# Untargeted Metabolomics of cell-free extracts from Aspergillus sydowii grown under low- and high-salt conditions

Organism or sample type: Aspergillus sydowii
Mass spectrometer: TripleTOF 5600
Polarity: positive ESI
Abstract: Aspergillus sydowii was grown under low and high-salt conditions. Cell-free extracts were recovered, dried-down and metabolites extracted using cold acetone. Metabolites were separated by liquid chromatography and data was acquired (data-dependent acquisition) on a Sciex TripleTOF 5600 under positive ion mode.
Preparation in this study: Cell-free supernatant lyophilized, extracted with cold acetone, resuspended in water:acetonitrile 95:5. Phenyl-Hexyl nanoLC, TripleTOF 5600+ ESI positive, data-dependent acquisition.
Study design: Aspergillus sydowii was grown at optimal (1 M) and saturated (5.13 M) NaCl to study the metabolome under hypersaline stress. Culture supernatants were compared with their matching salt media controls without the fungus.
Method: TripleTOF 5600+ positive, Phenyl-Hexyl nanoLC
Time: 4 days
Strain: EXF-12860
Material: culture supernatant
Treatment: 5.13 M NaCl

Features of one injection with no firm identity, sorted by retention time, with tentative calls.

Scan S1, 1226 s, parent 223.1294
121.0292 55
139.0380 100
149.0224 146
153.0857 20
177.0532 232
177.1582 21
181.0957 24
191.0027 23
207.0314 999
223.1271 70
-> C13H19O3+; most likely C13H18O3 as [M+H]+. No structure assigned. Much of the strong signal is not assigned to this ion.

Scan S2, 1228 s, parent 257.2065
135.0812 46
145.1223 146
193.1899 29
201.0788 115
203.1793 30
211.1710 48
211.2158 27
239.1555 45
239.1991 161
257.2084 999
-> No formula scored well. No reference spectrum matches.

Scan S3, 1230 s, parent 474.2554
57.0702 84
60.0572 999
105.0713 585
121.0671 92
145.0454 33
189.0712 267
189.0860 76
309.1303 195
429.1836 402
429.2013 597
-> Mass differences fit C2H7N to 429.2013. Fragments with one fitting formula: 57.0702 C4H9+. No formula scored well. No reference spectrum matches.

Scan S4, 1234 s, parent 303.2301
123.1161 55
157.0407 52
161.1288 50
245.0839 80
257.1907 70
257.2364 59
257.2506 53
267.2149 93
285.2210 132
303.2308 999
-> Composition C20H31O2+; not identified further.

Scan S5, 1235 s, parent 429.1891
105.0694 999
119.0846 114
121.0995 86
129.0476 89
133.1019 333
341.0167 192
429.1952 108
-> Fragments with one fitting formula: 133.1019 C10H13+, 119.0846 C9H11+, 105.0694 C8H9+. No formula scored well. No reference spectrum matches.

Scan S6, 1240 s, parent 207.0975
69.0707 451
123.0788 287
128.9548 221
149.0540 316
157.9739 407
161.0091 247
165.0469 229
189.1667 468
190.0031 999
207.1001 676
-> Fragments with one fitting formula: 69.0707 C5H9+. No formula scored well. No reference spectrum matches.

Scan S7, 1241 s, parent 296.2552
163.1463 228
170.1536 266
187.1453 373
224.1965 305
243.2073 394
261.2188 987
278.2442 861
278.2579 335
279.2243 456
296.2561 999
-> Composition C18H34NO2+; not identified further.

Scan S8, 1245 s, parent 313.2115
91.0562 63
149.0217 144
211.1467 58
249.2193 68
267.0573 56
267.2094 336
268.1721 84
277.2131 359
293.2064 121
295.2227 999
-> Best ion formula, uncertain: C21H29O2+. This spectrum alone may not be enough to confirm it. Much of the strong signal is not assigned to this ion.

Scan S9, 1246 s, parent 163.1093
61.0301 22
89.0597 42
105.0725 36
117.0683 24
121.0636 56 C8H9O+
123.0819 44
135.0793 148 C9H11O+
135.1162 27 C10H15+
145.0137 22
163.1104 999 precursor
-> Best ion formula, uncertain: C11H15O+. This scan alone may not settle the call.

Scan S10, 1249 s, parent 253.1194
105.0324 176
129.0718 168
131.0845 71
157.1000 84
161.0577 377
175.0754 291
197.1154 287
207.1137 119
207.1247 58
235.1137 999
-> Composition C17H17O2+; not identified further. This scan alone may not settle the call.

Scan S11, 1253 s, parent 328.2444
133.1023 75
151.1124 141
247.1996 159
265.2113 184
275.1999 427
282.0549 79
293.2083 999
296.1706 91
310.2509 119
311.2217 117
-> Best ion formula, uncertain: C18H34NO4+.

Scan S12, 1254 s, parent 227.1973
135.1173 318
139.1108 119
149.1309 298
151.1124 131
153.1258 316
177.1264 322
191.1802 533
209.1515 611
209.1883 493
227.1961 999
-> Mass differences fit H2O to 209.1883. No formula scored well. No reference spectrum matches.

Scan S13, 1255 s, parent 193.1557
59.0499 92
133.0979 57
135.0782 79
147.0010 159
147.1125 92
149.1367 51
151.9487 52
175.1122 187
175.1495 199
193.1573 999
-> Fragments with one fitting formula: 147.1125 C6H15N2O2+, 59.0499 C3H7O+. No formula scored well. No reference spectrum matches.

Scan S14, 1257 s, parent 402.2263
117.0550 94 C5H9O3+
119.0857 999 C9H11+
133.0592 43
135.0785 207
247.0903 26
251.1271 579 C14H19O4+
356.0694 39
356.2278 47
385.1996 554 C23H29O5+
402.2303 29 precursor
-> C23H32NO5+; most likely C23H28O5 as [M+NH4]+. No structure assigned.

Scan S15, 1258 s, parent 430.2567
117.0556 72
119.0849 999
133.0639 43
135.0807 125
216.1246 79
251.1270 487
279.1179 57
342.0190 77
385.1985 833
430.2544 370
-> Tentative formulas, best first: C25H36NO5+ (60% of fragment height). Assuming C25H36NO5+: assigned ions: 385.1985 C23H29O5+, 251.1270 C14H19O4+, 135.0807 C9H11O+, 133.0639 C9H9O+, 119.0849 C9H11+. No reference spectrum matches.

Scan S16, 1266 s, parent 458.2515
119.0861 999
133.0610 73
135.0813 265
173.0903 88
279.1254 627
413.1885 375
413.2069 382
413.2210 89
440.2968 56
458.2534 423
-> Fragments with one fitting formula: 135.0813 C9H11O+, 119.0861 C9H11+. No formula scored well. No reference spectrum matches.

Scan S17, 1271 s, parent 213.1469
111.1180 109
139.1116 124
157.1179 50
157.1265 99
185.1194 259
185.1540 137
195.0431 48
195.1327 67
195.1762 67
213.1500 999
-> Mass differences fit CO to 185.1540. No formula scored well. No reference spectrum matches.

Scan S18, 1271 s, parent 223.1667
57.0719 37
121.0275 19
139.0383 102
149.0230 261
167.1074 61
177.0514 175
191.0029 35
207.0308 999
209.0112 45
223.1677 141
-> Likely siloxane background ion. This scan alone may not settle the call.

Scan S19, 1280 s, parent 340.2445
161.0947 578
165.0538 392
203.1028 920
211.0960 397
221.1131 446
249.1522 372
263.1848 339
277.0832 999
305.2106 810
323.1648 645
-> Best ion formula, uncertain: C19H34NO4+. This scan alone may not settle the call. Much of the strong signal is not assigned to this ion.

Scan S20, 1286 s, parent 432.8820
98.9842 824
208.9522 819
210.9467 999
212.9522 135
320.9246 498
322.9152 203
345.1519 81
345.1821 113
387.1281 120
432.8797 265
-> Likely inorganic or metal-containing ion.

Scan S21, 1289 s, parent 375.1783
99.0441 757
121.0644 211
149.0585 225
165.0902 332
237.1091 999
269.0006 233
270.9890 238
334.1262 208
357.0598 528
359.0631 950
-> Best ion formula, uncertain: C21H27O6+. Much of the strong signal is not assigned to this ion.

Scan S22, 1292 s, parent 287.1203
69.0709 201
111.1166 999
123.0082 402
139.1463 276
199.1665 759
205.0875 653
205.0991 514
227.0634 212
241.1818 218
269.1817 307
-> No formula scored well. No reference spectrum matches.

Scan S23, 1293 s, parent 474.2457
91.0549 60 C7H7+
119.0858 999 C9H11+
129.0608 150
133.0604 64
195.0017 39
323.1519 75
337.1285 51 C17H21O7+
457.2020 89
457.2205 699 C26H33O7+
457.2500 59
-> C26H36NO7+; most likely C26H32O7 as [M+NH4]+. No structure assigned.
Chance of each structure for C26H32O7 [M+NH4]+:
  CC(=O)OCC(O)C1OC(c2ccc(C)c(C)c2)OC2COC(c3ccc(C)c(C)c3)OC21 (in silico) (0.14)
  something else (0.86)

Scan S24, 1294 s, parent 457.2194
119.0861 999 C9H11+
217.1369 12
323.0679 44
341.0263 45
411.2115 16
416.1240 49
457.2174 104 precursor
-> Best ion formula, uncertain: C26H33O7+. This ion alone may not settle the call.

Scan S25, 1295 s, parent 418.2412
88.0765 21
113.0589 999 C6H9O2+
114.1270 24
185.0785 180
185.0919 30
202.1042 31
356.0595 21
372.1315 191
-> C20H36NO8+; most likely C20H32O8 as [M+NH4]+. No structure assigned. This scan alone may not settle the call.

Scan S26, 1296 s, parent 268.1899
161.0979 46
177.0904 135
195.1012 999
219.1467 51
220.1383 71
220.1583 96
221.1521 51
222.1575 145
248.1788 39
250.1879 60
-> Tentative formulas, best first: C15H26NO3+ (28% of fragment height). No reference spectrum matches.

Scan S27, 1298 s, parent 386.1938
105.0688 999 C8H9+
121.0676 97
143.0854 63 C11H11+
233.1202 67
249.1066 64
249.1208 59
281.0571 104
296.1022 61
322.0483 63
369.1651 153
-> Best ion formula, uncertain: C22H28NO5+.

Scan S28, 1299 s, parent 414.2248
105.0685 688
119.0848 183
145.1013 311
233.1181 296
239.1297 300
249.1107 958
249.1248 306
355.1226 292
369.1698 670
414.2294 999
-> Mass differences fit C2H7N to 369.1698. Fragments with one fitting formula: 145.1013 C11H13+, 119.0848 C9H11+. No formula scored well. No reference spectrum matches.

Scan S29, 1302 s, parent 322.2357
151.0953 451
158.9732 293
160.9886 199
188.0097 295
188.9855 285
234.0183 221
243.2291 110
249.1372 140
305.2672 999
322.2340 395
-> Best ion formula, uncertain: C19H32NO3+. Much of the strong signal is not assigned to this ion.

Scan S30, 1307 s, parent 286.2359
85.0648 46 C5H9O+
191.1806 133
198.1296 166
209.1901 999 C14H25O+
217.1478 59
226.0531 172
228.2264 38
237.1848 675 C15H25O2+
251.1982 41
269.2133 909
-> Best ion formula, uncertain: C16H32NO3+. This scan alone may not settle the call.

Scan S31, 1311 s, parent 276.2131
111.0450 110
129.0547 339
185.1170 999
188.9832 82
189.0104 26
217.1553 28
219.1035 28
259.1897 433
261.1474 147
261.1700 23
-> Composition C14H30NO4+; not identified further. Much of the strong signal is not assigned to this ion.

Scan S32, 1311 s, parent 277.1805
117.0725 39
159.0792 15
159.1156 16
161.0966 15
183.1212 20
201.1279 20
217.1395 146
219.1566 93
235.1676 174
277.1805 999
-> Best ion formula, uncertain: C17H25O3+.

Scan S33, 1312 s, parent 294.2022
161.0963 740 C11H13O+
182.0802 57 C9H12NO3+
188.0124 108
203.1048 999
221.1171 423 C13H17O3+
235.1690 90 C15H23O2+
237.1018 45
238.1123 151
238.1448 328 C13H20NO3+
277.1802 653 C17H25O3+
-> Composition C17H28NO3+; not identified further.

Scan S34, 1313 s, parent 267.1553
161.0959 685 C11H13O+
203.1071 343 C13H15O2+
217.1388 57
218.1422 43
219.1393 999
220.1559 103
221.1164 97 C13H17O3+
221.1545 858 C14H21O2+
247.1689 343
249.1882 181
-> Best ion formula, uncertain: C15H23O4+. This spectrum alone may not be enough to confirm it.
